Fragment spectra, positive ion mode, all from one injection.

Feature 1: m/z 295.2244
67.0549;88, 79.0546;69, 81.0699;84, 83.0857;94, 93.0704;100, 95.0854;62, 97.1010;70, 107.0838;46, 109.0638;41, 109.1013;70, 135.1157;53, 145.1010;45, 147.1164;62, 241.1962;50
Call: Ranked ion formulas (unconfirmed): C16H32NaO3+ (score 0.11, explains 83%). Low-mass fragments fit 147.1164 C11H15+, 97.1010 C7H13+, 95.0854 C7H11+, 93.0704 C7H9+, 83.0857 C6H11+, 81.0699 C6H9+, 79.0546 C6H7+, 67.0549 C5H7+.

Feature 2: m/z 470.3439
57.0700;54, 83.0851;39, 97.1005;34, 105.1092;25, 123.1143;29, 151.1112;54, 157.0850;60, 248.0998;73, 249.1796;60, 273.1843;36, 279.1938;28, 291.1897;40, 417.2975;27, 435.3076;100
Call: Precursor loses H2O + NH3 to 435.3076. Low-mass fragments fit 97.1005 C7H13+, 83.0851 C6H11+, 57.0700 C4H9+.

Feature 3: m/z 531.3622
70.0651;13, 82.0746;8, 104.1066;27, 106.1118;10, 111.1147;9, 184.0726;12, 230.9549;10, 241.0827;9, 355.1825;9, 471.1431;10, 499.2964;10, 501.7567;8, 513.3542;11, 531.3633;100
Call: Low-mass fragments fit 104.1066 C5H14NO+, 70.0651 C4H8N+. Possible markers: 104.1066 (choline), 70.0651 (proline immonium).

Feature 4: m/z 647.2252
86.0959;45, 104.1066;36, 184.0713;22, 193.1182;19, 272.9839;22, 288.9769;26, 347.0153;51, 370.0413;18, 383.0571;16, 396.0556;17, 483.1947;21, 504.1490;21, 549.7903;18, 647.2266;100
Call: Low-mass fragments fit 104.1066 C5H14NO+, 86.0959 C5H12N+. Possible markers: 104.1066 (choline).

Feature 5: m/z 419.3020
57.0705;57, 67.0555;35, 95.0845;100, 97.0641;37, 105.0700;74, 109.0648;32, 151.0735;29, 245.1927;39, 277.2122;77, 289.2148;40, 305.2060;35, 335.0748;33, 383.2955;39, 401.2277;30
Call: Low-mass fragments fit 105.0700 C8H9+, 57.0705 C4H9+.

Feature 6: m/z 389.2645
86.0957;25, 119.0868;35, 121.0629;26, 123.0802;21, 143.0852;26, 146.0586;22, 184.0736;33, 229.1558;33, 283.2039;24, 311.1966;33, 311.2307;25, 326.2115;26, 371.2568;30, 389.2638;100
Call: Low-mass fragments fit 143.0852 C11H11+, 86.0957 C5H12N+.

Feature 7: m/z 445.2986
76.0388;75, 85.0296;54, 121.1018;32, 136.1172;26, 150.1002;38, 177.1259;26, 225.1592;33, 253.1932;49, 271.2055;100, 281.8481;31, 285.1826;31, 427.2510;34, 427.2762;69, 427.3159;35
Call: Low-mass fragments fit 121.1018 C9H13+, 76.0388 C2H6NO2+.

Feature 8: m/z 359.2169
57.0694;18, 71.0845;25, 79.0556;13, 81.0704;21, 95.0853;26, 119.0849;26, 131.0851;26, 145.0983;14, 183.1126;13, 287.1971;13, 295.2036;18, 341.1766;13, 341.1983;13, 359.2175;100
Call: Low-mass fragments fit 131.0851 C10H11+, 119.0849 C9H11+, 95.0853 C7H11+, 81.0704 C6H9+, 71.0845 C5H11+, 57.0694 C4H9+.

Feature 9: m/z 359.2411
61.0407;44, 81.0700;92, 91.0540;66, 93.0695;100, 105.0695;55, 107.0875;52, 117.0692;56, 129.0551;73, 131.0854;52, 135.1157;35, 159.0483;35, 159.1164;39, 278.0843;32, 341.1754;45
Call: Low-mass fragments fit 159.1164 C12H15+, 131.0854 C10H11+, 129.0551 C6H9O3+, 105.0695 C8H9+, 93.0695 C7H9+, 91.0540 C7H7+, 81.0700 C6H9+. Possible markers: 91.0540 (benzyl or tropylium).

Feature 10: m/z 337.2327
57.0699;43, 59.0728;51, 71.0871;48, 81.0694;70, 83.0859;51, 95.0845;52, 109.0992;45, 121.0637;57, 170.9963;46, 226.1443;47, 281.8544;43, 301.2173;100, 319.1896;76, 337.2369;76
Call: Low-mass fragments fit 83.0859 C6H11+, 81.0694 C6H9+, 57.0699 C4H9+.

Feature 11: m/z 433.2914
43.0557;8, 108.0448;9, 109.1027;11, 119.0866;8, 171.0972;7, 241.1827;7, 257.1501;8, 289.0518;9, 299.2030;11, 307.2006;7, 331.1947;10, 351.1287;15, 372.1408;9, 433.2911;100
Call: Low-mass fragments fit 119.0866 C9H11+, 108.0448 C6H6NO+.

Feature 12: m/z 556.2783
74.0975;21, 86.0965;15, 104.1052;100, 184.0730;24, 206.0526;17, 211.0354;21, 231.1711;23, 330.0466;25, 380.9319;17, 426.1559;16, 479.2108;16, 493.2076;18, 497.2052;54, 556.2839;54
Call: Precursor loses C3H9N to 497.2052. Low-mass fragments fit 86.0965 C5H12N+, 74.0975 C4H12N+.

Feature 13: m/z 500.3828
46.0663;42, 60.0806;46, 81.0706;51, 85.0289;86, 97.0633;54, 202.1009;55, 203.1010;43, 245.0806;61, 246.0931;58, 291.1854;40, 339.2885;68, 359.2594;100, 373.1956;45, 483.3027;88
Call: Low-mass fragments fit 85.0289 C4H5O2+, 81.0706 C6H9+, 60.0806 C3H10N+. Possible markers: 85.0289 (the acylcarnitine marker).

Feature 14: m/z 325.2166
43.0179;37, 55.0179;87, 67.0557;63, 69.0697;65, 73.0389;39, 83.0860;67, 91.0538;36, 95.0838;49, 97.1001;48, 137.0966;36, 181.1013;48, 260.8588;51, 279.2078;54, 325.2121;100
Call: Ranked ion formulas (unconfirmed): C14H33N2O4S+ (score 0.41, explains 71%). Low-mass fragments fit 137.0966 C9H13O+, 97.1001 C7H13+, 91.0538 C7H7+, 83.0860 C6H11+, 73.0389 C2H5N2O+, 69.0697 C5H9+, 55.0179 C3H3O+, 43.0179 C2H3O+. Possible markers: 91.0538 (benzyl or tropylium).

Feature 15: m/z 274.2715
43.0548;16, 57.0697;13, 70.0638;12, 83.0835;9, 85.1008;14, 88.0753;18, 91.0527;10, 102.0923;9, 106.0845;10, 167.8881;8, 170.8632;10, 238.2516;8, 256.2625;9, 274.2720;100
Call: Low-mass fragments fit 57.0697 C4H9+, 43.0548 C3H7+.

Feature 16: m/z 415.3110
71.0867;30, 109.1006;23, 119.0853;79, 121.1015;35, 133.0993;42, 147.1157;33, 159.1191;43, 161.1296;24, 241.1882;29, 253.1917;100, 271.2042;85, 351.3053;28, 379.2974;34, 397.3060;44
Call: Low-mass fragments fit 121.1015 C9H13+, 119.0853 C9H11+, 109.1006 C8H13+.

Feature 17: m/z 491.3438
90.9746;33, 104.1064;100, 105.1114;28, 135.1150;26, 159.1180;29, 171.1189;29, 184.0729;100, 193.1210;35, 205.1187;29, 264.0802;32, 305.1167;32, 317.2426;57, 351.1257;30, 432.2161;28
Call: Low-mass fragments fit 104.1064 C5H14NO+. Possible markers: 104.1064 (choline).

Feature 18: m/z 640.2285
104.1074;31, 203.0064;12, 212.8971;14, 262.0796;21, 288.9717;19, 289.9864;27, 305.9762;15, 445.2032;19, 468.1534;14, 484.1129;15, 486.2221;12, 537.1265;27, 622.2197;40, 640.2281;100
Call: Best ion formula, uncertain: C29H48BrNNaO6S+. Estimated probability 0.55.
Peak formulas, by exact mass: 640.2281: C29H48BrNNaO6S+ (precursor); 622.2197: C29H46BrNNaO5S+ (loss of H2O); 537.1265: C24H35BrNaO5S+ (loss of C5H13NO); 445.2032: C23H34NaO5S+ (loss of C6H14BrNO); 262.0796: C11H21BrNO+; 212.8971: C5H3BrNaOS+; 203.0064: C8H12BrO+; 104.1074: C5H14NO+

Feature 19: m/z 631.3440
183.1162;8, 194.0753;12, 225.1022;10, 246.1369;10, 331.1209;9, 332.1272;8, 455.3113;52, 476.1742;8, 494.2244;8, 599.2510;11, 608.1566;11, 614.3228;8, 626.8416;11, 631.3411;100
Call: Precursor loses C6H8O6 to 455.3113.

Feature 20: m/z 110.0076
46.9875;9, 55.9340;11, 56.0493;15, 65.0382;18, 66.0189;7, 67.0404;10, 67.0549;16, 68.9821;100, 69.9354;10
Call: Not annotated.

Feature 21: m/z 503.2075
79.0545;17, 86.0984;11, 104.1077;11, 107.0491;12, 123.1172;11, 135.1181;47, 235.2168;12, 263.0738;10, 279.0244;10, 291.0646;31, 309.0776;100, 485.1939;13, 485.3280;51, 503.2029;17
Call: Precursor loses H2O to 485.1939. Low-mass fragments fit 123.1172 C9H15+, 104.1077 C5H14NO+, 79.0545 C6H7+.

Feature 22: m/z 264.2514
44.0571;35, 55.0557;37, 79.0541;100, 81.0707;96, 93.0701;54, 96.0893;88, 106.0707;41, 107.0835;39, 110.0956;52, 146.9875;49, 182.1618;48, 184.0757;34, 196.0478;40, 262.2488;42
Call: Unknown.

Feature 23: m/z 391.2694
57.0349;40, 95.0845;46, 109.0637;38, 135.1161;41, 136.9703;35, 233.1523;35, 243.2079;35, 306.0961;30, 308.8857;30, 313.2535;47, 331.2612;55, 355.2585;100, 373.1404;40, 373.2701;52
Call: Low-mass fragments fit 135.1161 C10H15+.

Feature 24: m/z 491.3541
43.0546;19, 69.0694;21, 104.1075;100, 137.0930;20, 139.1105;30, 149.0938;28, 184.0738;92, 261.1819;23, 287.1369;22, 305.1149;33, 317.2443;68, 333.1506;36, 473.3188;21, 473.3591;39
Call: Low-mass fragments fit 104.1075 C5H14NO+, 69.0694 C5H9+, 43.0546 C3H7+. Possible markers: 104.1075 (choline).

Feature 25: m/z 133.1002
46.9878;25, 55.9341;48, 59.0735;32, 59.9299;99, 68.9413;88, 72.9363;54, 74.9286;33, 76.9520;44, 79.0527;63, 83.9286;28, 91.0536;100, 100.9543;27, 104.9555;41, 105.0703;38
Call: Best ion formula, uncertain: C10H13+. The call may need more than this one scan. Much of the strong signal is not assigned to this ion.

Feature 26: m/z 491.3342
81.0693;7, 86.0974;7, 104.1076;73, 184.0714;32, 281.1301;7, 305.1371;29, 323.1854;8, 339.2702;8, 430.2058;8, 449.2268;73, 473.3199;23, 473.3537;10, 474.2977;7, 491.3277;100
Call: Low-mass fragments fit 104.1076 C5H14NO+, 86.0974 C5H12N+, 81.0693 C6H9+. Possible markers: 104.1076 (choline).

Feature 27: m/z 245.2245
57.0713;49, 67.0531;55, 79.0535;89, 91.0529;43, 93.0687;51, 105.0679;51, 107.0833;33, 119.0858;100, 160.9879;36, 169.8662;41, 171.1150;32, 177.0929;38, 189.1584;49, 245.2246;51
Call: Unassigned.

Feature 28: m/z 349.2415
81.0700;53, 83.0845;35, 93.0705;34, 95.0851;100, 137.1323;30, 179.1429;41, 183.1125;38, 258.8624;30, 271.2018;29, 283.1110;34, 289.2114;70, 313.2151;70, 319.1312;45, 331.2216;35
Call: Low-mass fragments fit 137.1323 C10H17+, 95.0851 C7H11+, 93.0705 C7H9+, 83.0845 C6H11+, 81.0700 C6H9+.

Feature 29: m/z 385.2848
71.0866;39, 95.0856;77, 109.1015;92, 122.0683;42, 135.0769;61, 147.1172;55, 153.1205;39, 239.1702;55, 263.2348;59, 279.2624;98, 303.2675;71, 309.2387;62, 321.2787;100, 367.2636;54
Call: Low-mass fragments fit 147.1172 C11H15+, 109.1015 C8H13+, 95.0856 C7H11+, 71.0866 C5H11+.

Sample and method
Source: Homo sapiens
Acquired on: 6545 Q-TOF LC/MS
Data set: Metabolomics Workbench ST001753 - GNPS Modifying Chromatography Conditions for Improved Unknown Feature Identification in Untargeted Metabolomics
Keywords: GNPS
Repository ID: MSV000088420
